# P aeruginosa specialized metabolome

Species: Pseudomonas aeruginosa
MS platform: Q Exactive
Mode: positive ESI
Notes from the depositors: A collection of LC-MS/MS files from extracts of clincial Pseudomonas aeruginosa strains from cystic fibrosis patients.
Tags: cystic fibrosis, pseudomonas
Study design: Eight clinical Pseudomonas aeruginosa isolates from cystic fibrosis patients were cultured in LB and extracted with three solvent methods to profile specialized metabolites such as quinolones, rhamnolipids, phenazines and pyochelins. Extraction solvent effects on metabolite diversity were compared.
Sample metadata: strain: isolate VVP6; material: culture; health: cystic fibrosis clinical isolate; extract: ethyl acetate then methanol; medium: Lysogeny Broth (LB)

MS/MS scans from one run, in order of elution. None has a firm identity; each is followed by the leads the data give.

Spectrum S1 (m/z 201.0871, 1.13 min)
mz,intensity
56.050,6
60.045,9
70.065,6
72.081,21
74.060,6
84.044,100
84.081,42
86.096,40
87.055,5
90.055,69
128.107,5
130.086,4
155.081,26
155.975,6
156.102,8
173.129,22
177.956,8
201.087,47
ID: The ion is C8H13N2O4+. A better scan would help confirm this. (p = 0.98).
Fragment ions: 201.087 = C8H13N2O4+ precursor | 155.081 = C7H11N2O2+ loss of CH2O2 | 130.086 = C6H12NO2+ loss of C2HNO2 | 90.055 = C3H8NO2+ | 87.055 = C3H7N2O+ | 86.096 = C5H12N+ | 84.081 = C5H10N+ | 84.044 = C4H6NO+ | 74.060 = C3H8NO+ | 72.081 = C4H10N+ | 70.065 = C4H8N+ | 60.045 = C2H6NO+ | 56.050 = C3H6N+

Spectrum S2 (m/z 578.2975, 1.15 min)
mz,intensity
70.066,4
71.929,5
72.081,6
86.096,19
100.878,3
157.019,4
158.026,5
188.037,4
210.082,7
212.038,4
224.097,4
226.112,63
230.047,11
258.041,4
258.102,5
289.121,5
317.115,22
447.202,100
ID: Fragments with one fitting formula: 86.096 C5H12N+, 72.081 C4H10N+. Often a marker: 86.096 (leucine or isoleucine immonium); isomers are possible.

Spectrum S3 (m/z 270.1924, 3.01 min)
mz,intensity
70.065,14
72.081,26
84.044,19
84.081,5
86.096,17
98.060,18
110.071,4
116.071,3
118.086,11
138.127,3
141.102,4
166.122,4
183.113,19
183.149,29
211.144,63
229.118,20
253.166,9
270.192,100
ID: Ion formula probably C12H24N5O2+. A better scan would help confirm this. (p = 0.69).
Fragment ions: 270.192 = C12H24N5O2+ precursor | 253.166 = C12H21N4O2+ loss of NH3 | 211.144 = C11H19N2O2+ loss of CH5N3 | 183.149 = C10H19N2O+ loss of C2H5N3O | 183.113 = C9H15N2O2+ loss of C3H9N3 | 166.122 = C10H16NO+ | 141.102 = C7H13N2O+ | 138.127 = C9H16N+ | 118.086 = C5H12NO2+ | 116.071 = C5H10NO2+ | 110.071 = C5H8N3+ | 98.060 = C5H8NO+ | 86.096 = C5H12N+ | 84.081 = C5H10N+ | 84.044 = C4H6NO+ | 72.081 = C4H10N+ | 70.065 = C4H8N+

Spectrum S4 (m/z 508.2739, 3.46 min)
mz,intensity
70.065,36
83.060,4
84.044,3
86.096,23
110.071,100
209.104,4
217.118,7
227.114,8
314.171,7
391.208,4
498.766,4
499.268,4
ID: Fragments with one fitting formula: 110.071 C5H8N3+, 86.096 C5H12N+, 70.065 C4H8N+. Often a marker: 110.071 (histidine immonium), 86.096 (leucine or isoleucine immonium), 70.065 (proline immonium); isomers are possible.

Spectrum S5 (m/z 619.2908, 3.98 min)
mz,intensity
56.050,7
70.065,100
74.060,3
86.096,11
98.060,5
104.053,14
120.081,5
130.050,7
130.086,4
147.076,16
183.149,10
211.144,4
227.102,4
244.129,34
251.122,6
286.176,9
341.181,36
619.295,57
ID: Candidate ion formulas, none certain: C29H43N6O7S+, score 0.11. Fragments with one fitting formula: 147.076 C5H11N2O3+, 130.050 C5H8NO3+, 120.081 C8H10N+, 86.096 C5H12N+, 70.065 C4H8N+, 56.050 C3H6N+. Often a marker: 70.065 (proline immonium); isomers are possible.

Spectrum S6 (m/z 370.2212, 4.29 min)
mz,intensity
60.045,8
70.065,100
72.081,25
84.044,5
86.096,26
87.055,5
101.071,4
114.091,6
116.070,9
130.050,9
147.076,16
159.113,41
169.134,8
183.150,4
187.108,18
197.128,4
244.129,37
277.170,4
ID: Fragments with one fitting formula: 169.134 C9H17N2O+, 159.113 C7H15N2O2+, 147.076 C5H11N2O3+, 130.050 C5H8NO3+, 116.070 C5H10NO2+, 114.091 C6H12NO+, 87.055 C3H7N2O+, 86.096 C5H12N+, 84.044 C4H6NO+, 72.081 C4H10N+, 70.065 C4H8N+, 60.045 C2H6NO+. Often a marker: 86.096 (leucine or isoleucine immonium), 70.065 (proline immonium); isomers are possible.

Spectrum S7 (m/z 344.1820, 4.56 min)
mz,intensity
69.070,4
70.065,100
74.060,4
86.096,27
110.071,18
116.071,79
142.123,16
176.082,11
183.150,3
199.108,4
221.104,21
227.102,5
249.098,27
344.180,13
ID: [M+H]+ of C15H25N3O6; a weak lead is Pro-Glu-Val, CC(C)C(NC(=O)C(CCC(=O)O)NC(=O)C1CCCN1)C(=O)O or something close to it. (p = 0.50).
Fragment ions: 344.180 = C15H26N3O6+ precursor | 227.102 = C10H15N2O4+ | 221.104 = C12H15NO3+• | 176.082 = C9H10N3O+ | 142.123 = C8H16NO+ | 116.071 = C5H10NO2+ | 110.071 = C5H8N3+ | 86.096 = C5H12N+ | 74.060 = C3H8NO+ | 70.065 = C4H8N+
Ranked candidates for C15H25N3O6 [M+H]+: Pro-Glu-Val, CC(C)C(NC(=O)C(CCC(=O)O)NC(=O)C1CCCN1)C(=O)O, p=0.41 | not listed, p=0.59

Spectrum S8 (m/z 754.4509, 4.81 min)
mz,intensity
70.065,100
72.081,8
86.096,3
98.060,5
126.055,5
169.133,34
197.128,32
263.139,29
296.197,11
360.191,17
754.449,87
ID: The ion is C39H60N7O8+. Likely class: Polypeptides. A better scan would help confirm this. (p = 0.94).
Fragment ions: 754.449 = C39H60N7O8+ precursor | 360.191 = C19H26N3O4+ | 296.197 = C15H26N3O3+ | 263.139 = C14H19N2O3+ | 197.128 = C10H17N2O2+ | 169.133 = C9H17N2O+ | 126.055 = C6H8NO2+ | 98.060 = C5H8NO+ | 72.081 = C4H10N+ | 70.065 = C4H8N+

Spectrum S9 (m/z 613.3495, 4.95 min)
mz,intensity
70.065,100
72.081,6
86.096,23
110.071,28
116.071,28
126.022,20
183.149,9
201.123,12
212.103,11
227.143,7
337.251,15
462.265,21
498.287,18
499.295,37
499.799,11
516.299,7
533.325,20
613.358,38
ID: Fragments with one fitting formula: 116.071 C5H10NO2+, 110.071 C5H8N3+, 86.096 C5H12N+, 72.081 C4H10N+, 70.065 C4H8N+. Often a marker: 110.071 (histidine immonium), 86.096 (leucine or isoleucine immonium), 70.065 (proline immonium); isomers are possible.

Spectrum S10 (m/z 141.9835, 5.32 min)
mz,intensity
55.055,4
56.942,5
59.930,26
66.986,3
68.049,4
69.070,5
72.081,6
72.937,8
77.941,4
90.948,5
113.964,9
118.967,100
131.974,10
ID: Likely inorganic or metal-containing ion. (p = 0.80)

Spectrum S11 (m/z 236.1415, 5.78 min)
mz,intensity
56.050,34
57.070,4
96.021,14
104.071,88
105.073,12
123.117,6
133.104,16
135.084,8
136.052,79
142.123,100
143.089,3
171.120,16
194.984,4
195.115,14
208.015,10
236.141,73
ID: Candidate ion formulas, none certain: C11H23ClNO2+, score 0.09. Fragments with one fitting formula: 142.123 C8H16NO+, 104.071 C4H10NO2+, 56.050 C3H6N+.

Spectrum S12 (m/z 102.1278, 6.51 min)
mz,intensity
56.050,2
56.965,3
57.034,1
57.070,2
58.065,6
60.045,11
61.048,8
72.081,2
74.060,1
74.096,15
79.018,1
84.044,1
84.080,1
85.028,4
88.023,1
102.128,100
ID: C6H16N+; most likely C6H15N as [M+H]+. No structure assigned.

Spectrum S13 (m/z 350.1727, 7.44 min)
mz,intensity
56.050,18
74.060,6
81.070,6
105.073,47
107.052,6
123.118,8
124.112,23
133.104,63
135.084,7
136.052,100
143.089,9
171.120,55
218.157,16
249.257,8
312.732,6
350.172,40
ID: Fragments with one fitting formula: 124.112 C8H14N+, 81.070 C6H9+, 74.060 C3H8NO+, 56.050 C3H6N+.

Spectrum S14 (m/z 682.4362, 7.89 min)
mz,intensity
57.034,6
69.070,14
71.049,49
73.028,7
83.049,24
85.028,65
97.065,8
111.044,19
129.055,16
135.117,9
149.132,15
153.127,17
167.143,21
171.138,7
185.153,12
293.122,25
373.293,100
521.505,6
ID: C33H64NO13+; most likely C33H60O13 as [M+NH4]+. No structure assigned. (p = 0.98).
Fragment ions: 293.122 = C12H21O8+ | 185.153 = C11H21O2+ | 171.138 = C10H19O2+ | 167.143 = C11H19O+ | 153.127 = C10H17O+ | 149.132 = C11H17+ | 135.117 = C10H15+ | 129.055 = C6H9O3+ | 111.044 = C6H7O2+ | 97.065 = C6H9O+ | 85.028 = C4H5O2+ | 83.049 = C5H7O+ | 73.028 = C3H5O2+ | 71.049 = C4H7O+ | 69.070 = C5H9+ | 57.034 = C3H5O+

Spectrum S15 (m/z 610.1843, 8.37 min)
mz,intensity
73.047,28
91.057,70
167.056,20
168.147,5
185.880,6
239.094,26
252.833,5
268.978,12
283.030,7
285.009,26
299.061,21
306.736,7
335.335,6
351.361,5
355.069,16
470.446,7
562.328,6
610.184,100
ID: Likely siloxane background ion. (p = 0.95)

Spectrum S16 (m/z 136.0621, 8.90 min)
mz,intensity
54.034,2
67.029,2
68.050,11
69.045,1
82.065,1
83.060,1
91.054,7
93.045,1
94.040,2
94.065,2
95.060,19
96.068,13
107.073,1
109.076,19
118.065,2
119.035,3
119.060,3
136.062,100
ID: The ion is C5H6N5+.

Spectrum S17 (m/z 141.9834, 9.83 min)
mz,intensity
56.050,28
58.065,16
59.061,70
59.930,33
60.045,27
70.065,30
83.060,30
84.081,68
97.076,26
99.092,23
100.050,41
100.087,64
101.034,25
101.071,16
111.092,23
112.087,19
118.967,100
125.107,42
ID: Unknown.
